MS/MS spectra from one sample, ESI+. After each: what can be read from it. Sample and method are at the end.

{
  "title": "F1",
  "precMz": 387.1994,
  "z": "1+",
  "peaks": [[125.0960,1000,"C8H13O+"],[97.1012,936,"C7H13+"],[143.0703,772,"C7H11O3+"],[83.0856,704,"C6H11+"],[189.1121,635,"C9H17O4+"],[69.0702,550,"C5H9+"],[109.1012,468,"C8H13+"],[55.0548,438,"C4H7+"],[67.0546,375,"C5H7+"],[81.0700,344,"C6H9+"],[107.0856,335,"C8H11+"],[387.1987,306,"C19H31O8+ precursor"],[79.0544,305,"C6H7+"],[111.0804,302,"C7H11O+"]]
}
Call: Likely formula C19H30O8 ([M+H]+, ion C19H31O8+). Retention 5.2 min.

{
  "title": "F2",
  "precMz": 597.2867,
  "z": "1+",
  "peaks": [[180.1019,1000],[211.0942,323,"C9H16NaO4+"],[125.0962,270,"C8H13O+"],[409.1813,206],[83.0857,200,"C6H11+"],[97.1013,177,"C7H13+"],[189.1124,172,"C9H17O4+"],[227.1282,168,"C12H19O4+"],[423.2000,141],[107.0855,132,"C8H11+"],[95.0855,128,"C7H11+"],[197.0778,109,"C8H14NaO4+"],[346.1838,75],[67.0544,71,"C5H7+"]]
}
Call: Ion formula probably C28H46NaO12+. Retention 5.2 min.

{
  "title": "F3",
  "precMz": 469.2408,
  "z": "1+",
  "peaks": [[469.2384,1000,"C22H38NaO9+ precursor"],[107.0854,146,"C8H11+"],[95.0857,135,"C7H11+"],[125.0963,128,"C8H13O+"],[109.1015,121,"C8H13+"],[93.0696,108,"C7H9+"],[163.1115,90,"C11H15O+"],[81.0698,88,"C6H9+"],[133.1005,80,"C10H13+"],[99.0438,77,"C5H7O2+"],[105.0697,75,"C8H9+"],[119.0854,74,"C9H11+"],[127.1111,74,"C8H15O+"],[97.1008,74,"C7H13+"]]
}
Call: Ion formula probably C22H38NaO9+. Retention 5.2 min.

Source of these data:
Organism: Homo sapiens
Mass spectrometer: Q Exactive
This injection: material: stool; extract: ethanol-water (9:1); treatment: baseline (normal sleep); time: visit 2; method: C18 reverse phase, positive mode, Q Exactive
Title: ONR Primary - Stool
